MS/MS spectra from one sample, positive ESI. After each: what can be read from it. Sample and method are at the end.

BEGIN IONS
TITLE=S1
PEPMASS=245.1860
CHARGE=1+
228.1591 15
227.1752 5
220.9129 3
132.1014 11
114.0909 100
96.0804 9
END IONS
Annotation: Likely N-(6-aminohexanoyl)-6-aminohexanoic acid, NCCCCCC(=O)NCCCCCC(=O)O (C12H24N2O3, [M+H]+). Likely class: Fatty Acyls. Retention time: 257 s.
Structure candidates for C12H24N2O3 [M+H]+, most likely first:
N-(6-aminohexanoyl)-6-aminohexanoic acid, NCCCCCC(=O)NCCCCCC(=O)O: 0.73
none of these: 0.27
Fragment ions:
96.0804 = C6H10N+
114.0909 = C6H12NO+ from *C(=O)CCCCCN
132.1014 = C6H14NO2+ from *NCCCCCC(=O)O
227.1752 = C12H23N2O2+
228.1591 = C12H22NO3+

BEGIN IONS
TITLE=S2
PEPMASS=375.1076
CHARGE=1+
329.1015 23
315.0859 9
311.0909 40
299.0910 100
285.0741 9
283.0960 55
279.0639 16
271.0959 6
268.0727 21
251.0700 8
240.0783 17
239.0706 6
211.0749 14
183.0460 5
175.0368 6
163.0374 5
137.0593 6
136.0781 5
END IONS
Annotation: Ion C19H19O8+, likely [M+H]+ of C19H18O8; structure open. Retention time: 326 s.
Structure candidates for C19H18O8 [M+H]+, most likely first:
COc1cc(C2Oc3c(OC)cc(C(=O)C(=O)O)cc3C2CO)ccc1O (in silico): 0.16
none of these: 0.84
Fragment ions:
137.0593 = C8H9O2+
211.0749 = C14H11O2+
240.0783 = C15H12O3+•
251.0700 = C16H11O3+
268.0727 = C16H12O4+•
271.0959 = C16H15O4+
279.0639 = C17H11O4+
283.0960 = C17H15O4+
285.0741 = C16H13O5+
299.0910 = C17H15O5+
311.0909 = C18H15O5+
315.0859 = C17H15O6+
329.1015 = C18H17O6+

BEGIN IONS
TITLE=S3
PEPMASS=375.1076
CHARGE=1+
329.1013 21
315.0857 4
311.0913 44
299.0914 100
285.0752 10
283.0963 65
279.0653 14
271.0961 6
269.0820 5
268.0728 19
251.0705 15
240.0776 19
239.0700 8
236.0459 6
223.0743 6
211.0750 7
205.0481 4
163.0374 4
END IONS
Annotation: Ion C19H19O8+, likely [M+H]+ of C19H18O8; structure open. Retention time: 332 s.
Structure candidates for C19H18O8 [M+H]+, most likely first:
COc1cc(C2Oc3c(OC)cc(C(=O)C(=O)O)cc3C2CO)ccc1O (in silico): 0.16
none of these: 0.84
Fragment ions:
211.0750 = C14H11O2+
223.0743 = C15H11O2+
239.0700 = C15H11O3+
240.0776 = C15H12O3+•
251.0705 = C16H11O3+
268.0728 = C16H12O4+•
271.0961 = C16H15O4+
279.0653 = C17H11O4+
283.0963 = C17H15O4+
285.0752 = C16H13O5+
299.0914 = C17H15O5+
311.0913 = C18H15O5+
329.1013 = C18H17O6+

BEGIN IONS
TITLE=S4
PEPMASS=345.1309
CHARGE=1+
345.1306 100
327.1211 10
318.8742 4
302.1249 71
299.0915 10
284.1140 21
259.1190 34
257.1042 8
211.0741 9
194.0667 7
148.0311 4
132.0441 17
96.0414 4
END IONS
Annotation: Likely calcium adduct ion: CaC11H26N2O6Na+. Retention time: 315 s.

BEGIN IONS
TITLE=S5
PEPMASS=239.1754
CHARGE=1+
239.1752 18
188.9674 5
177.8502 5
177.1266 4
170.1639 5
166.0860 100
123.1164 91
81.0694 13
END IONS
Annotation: Best ion formula, uncertain: C13H23N2O2+. Retention time: 213 s.
Structure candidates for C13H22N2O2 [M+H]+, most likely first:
1-(2,2,6,6-tetramethylpiperidin-4-yl)pyrrolidine-2,5-dione, CC1(C)CC(N2C(=O)CCC2=O)CC(C)(C)N1: 0.53
none of these: 0.47
Fragment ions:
81.0694 = C6H9+
123.1164 = C9H15+
166.0860 = C9H12NO2+
177.1266 = C12H17O+
239.1752 = C13H23N2O2+ precursor

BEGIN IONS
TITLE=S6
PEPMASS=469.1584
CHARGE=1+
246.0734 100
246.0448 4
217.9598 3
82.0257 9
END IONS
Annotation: Best ion formula, uncertain: C22H26N2NaO8+. Retention time: 284 s.
Fragment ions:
82.0257 = C2H5NNaO+
246.0734 = C11H13NNaO4+

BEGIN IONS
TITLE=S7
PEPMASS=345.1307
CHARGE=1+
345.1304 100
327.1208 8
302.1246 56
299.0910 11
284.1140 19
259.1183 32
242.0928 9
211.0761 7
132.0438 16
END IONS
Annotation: Likely calcium adduct ion: CaC11H26N2O6Na+. Retention time: 212 s.

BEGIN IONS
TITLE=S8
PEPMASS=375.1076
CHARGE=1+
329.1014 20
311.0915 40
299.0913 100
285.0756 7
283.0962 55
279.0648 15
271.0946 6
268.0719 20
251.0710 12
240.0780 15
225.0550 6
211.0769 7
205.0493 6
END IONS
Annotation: Ion C19H19O8+, likely [M+H]+ of C19H18O8; structure open. Retention time: 319 s.
Structure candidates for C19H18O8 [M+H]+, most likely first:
COc1cc(C2Oc3c(OC)cc(C(=O)C(=O)O)cc3C2CO)ccc1O (in silico): 0.16
none of these: 0.84
Fragment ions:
205.0493 = C11H9O4+
240.0780 = C15H12O3+•
268.0719 = C16H12O4+•
279.0648 = C17H11O4+
283.0962 = C17H15O4+
285.0756 = C16H13O5+
299.0913 = C17H15O5+
329.1014 = C18H17O6+

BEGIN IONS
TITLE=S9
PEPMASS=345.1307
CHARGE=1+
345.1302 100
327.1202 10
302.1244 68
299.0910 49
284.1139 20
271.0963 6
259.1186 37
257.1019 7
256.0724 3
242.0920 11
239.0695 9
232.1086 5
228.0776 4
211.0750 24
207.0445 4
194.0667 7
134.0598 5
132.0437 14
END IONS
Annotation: Likely calcium adduct ion: CaC11H26N2O6Na+. Retention time: 331 s.

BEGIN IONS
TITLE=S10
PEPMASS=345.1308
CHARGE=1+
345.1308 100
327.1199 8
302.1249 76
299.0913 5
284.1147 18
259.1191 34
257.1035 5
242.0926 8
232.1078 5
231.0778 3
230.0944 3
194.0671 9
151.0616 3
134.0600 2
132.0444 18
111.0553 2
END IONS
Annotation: Likely calcium adduct ion: CaC11H26N2O6Na+. Retention time: 324 s.

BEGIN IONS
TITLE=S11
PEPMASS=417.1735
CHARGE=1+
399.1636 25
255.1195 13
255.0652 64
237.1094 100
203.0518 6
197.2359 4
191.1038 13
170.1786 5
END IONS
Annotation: Mass differences fit C6H10O5 to 255.1195, C6H12O6 to 237.1094. Retention time: 336 s.

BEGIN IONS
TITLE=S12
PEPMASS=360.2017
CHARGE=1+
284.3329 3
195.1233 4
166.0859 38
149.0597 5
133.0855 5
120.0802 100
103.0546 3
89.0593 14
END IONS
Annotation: Candidate ion formulas, none certain: C17H30NO7+ 0.87. Assuming C17H30NO7+: assigned ions: 166.0859 C9H12NO2+, 149.0597 C9H9O2+, 133.0855 C6H13O3+, 89.0593 C4H9O2+. Retention time: 214 s.

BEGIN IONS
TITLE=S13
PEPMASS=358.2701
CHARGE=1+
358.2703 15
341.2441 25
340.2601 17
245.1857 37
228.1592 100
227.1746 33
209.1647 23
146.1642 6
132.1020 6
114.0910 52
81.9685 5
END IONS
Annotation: Likely 6-[6-(6-aminohexanoylamino)hexanoylamino]hexanoic acid, NCCCCCC(=O)NCCCCCC(=O)NCCCCCC(=O)O (C18H35N3O4, [M+H]+). Retention time: 402 s.
Structure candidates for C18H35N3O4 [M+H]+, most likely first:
6-[6-(6-aminohexanoylamino)hexanoylamino]hexanoic acid, NCCCCCC(=O)NCCCCCC(=O)NCCCCCC(=O)O: 0.70
none of these: 0.30
Fragment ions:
114.0910 = C6H12NO+ from *C(=O)CCCCCN
132.1020 = C6H14NO2+ from *NCCCCCC(=O)O
146.1642 = C7H20N3+
209.1647 = C12H21N2O+
227.1746 = C12H23N2O2+ from *C(=O)CCCCCNC(=O)CCCCCN
228.1592 = C12H22NO3+ from *CCCCCC(=O)NCCCCCC(=O)O
245.1857 = C12H25N2O3+ from *NCCCCCC(=O)NCCCCCC(=O)O
358.2703 = C18H36N3O4+ precursor

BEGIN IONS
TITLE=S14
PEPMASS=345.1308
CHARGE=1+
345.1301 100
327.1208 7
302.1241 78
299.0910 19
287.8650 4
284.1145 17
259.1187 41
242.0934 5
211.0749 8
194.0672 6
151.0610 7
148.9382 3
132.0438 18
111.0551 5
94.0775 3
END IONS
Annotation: Likely calcium adduct ion: CaC11H26N2O6Na+. Retention time: 318 s.

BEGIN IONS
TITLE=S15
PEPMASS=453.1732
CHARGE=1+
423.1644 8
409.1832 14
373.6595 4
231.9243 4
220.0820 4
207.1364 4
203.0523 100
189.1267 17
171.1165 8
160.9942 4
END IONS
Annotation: Ion C20H30NaO10+, likely [M+Na]+ of C20H30O10; structure open. Retention time: 260 s.
Fragment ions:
171.1165 = C13H15+
189.1267 = C13H17O+
203.0523 = C6H12NaO6+
409.1832 = C19H30NaO8+

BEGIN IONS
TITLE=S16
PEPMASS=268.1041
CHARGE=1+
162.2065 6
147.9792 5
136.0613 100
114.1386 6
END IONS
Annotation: Ion C10H14N5O4+, likely [M+H]+ of C10H13N5O4; structure open. Retention time: 253 s.
Structure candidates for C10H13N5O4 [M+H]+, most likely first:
2-(hydroxymethyl)-5-(2-imino-1H-purin-9-yl)oxolane-3,4-diol, N=c1nc2c(c[nH]1)ncn2C1OC(CO)C(O)C1O: 0.13
Adenosine, Nc1ncnc2c1ncn2C1OC(CO)C(O)C1O: 0.06
2-(6-aminopurin-9-yl)oxane-3,4,5-triol, Nc1ncnc2c1ncn2C1OCC(O)C(O)C1O: 0.05
none of these: 0.76
Fragment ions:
136.0613 = C5H6N5+

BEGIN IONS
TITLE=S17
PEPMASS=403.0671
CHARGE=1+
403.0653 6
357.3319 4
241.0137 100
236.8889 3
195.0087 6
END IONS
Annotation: Best ion formula, uncertain: C14H20NaO10S+. Retention time: 318 s.
Fragment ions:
195.0087 = C7H8NaO3S+
241.0137 = C8H10NaO5S+
403.0653 = C14H20NaO10S+ precursor

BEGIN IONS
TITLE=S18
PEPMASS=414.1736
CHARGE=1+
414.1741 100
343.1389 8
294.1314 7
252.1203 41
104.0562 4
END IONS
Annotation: Ion C17H29NNaO9+, likely [M+Na]+ of C17H29NO9; structure open. Retention time: 392 s.
Fragment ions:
252.1203 = C11H19NNaO4+
414.1741 = C17H29NNaO9+ precursor

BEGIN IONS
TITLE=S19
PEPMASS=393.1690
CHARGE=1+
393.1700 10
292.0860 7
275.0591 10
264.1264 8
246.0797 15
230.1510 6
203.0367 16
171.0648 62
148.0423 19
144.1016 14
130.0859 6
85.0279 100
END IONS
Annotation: Ion C16H29N2O7S+, likely [M+H]+ of C16H28N2O7S; structure open. Likely class: Carboxylic acids and derivatives. Retention time: 252 s.
Structure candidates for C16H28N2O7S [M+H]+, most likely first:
CC(=O)NC(CSC(C)CC(=O)OC(CC(=O)[O-])C[N+](C)(C)C)C(=O)O (in silico): 0.15
CC(=O)NC(CSCC(C)C(=O)OC(CC(=O)[O-])C[N+](C)(C)C)C(=O)O (in silico): 0.04
none of these: 0.81
Fragment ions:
85.0279 = C4H5O2+
130.0859 = C6H12NO2+
144.1016 = C7H14NO2+
148.0423 = C5H10NO2S+
171.0648 = C8H11O4+
203.0367 = C8H11O4S+
246.0797 = C10H16NO4S+
264.1264 = C11H22NO4S+
393.1700 = C16H29N2O7S+ precursor

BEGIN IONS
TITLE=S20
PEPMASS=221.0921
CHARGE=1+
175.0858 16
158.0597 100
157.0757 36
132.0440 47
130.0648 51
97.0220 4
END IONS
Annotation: [M+H]+ of C11H12N2O3; best candidate, uncertain: Oxindolylalanine, NC(CC1C(=O)Nc2ccccc21)C(=O)O. Retention time: 341 s.
Structure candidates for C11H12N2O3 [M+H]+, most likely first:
Oxindolylalanine, NC(CC1C(=O)Nc2ccccc21)C(=O)O: 0.56
O=C(O)C1CC2c3ccccc3NOC2N1: 0.06
O=C(O)C1CC2(O)c3ccccc3NC2N1: 0.05
none of these: 0.33
Fragment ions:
130.0648 = C9H8N+
132.0440 = C8H6NO+
157.0757 = C10H9N2+
158.0597 = C10H8NO+
175.0858 = C10H11N2O+

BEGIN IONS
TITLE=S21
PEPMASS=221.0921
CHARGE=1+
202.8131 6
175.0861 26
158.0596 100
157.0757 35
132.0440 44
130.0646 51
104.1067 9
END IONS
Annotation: [M+H]+ of C11H12N2O3; best candidate, uncertain: Oxindolylalanine, NC(CC1C(=O)Nc2ccccc21)C(=O)O. Retention time: 338 s.
Structure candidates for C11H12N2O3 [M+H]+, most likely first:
Oxindolylalanine, NC(CC1C(=O)Nc2ccccc21)C(=O)O: 0.56
O=C(O)C1CC2c3ccccc3NOC2N1: 0.06
O=C(O)C1CC2(O)c3ccccc3NC2N1: 0.05
none of these: 0.33
Fragment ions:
130.0646 = C9H8N+
132.0440 = C8H6NO+
157.0757 = C10H9N2+
158.0596 = C10H8NO+
175.0861 = C10H11N2O+

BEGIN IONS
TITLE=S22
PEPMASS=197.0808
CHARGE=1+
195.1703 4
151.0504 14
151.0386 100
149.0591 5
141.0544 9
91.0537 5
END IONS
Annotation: [M+H]+ of C10H12O4; best candidate, uncertain: beta-Hydroxypropiovanillone, COc1cc(C(=O)CCO)ccc1O. Retention time: 396 s.
Structure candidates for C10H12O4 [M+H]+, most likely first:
beta-Hydroxypropiovanillone, COc1cc(C(=O)CCO)ccc1O: 0.56
Ethyl vanillate, CCOC(=O)c1ccc(O)c(OC)c1: 0.04
none of these: 0.40
Fragment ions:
91.0537 = C7H7+
141.0544 = C7H9O3+
149.0591 = C9H9O2+
151.0386 = C8H7O3+

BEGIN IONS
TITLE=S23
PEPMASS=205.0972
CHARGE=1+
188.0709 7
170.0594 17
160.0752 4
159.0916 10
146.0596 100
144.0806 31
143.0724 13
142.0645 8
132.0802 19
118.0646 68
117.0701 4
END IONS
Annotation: Ion C11H13N2O2+, likely [M+H]+ of C11H12N2O2; structure open. Likely class: Indoles and derivatives. Retention time: 327 s.
Structure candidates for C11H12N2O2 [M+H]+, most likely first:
Tryptophan, NC(Cc1c[nH]c2ccccc12)C(=O)O: 0.30
none of these: 0.70
Fragment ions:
118.0646 = C8H8N+
132.0802 = C9H10N+
142.0645 = C10H8N+
143.0724 = C10H9N+•
144.0806 = C10H10N+
146.0596 = C9H8NO+
159.0916 = C10H11N2+
160.0752 = C10H10NO+
170.0594 = C11H8NO+
188.0709 = C11H10NO2+

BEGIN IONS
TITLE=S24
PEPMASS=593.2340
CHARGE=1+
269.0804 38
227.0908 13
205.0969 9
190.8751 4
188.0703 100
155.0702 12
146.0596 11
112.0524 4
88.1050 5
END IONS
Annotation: Candidate ion formulas, none certain: C28H37N2O12+ 0.52. Assuming C28H37N2O12+: fragments: 269.0804 C16H13O4+, 227.0908 C11H15O5+, 205.0969 C11H13N2O2+, 188.0703 C11H10NO2+, 155.0702 C8H11O3+, 146.0596 C9H8NO+. Retention time: 336 s.

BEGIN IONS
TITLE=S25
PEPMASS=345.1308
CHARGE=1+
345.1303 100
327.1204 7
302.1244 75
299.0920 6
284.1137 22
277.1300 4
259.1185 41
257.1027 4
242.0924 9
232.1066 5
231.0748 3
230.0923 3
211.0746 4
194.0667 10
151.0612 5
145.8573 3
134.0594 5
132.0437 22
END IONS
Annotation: Likely calcium adduct ion: CaC11H26N2O6Na+. Retention time: 321 s.

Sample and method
Sample origin: Sorghum bicolor
MS platform: Orbitrap Fusion
Preparation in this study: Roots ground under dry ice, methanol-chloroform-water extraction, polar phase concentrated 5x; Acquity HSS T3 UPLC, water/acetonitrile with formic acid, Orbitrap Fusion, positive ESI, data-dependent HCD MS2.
Strain: accession PI56
Method: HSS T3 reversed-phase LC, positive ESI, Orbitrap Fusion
Material: root
Study: Sorghum Root Metabolomics
Repository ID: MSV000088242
